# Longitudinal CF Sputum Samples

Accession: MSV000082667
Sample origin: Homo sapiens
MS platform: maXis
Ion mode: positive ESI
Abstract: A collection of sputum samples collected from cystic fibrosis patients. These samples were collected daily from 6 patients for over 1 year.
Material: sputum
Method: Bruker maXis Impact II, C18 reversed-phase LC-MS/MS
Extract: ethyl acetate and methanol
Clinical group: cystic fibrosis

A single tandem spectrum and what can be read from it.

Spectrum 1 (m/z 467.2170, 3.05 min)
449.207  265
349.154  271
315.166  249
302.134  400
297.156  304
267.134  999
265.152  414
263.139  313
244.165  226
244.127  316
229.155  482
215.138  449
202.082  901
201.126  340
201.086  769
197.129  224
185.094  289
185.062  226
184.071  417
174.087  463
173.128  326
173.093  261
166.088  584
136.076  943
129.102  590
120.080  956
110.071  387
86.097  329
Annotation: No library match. No formula scored well. Precursor loses H2O to 449.207. Low-mass fragments fit 174.087 C6H12N3O3+, 129.102 C6H13N2O+, 120.080 C8H10N+.
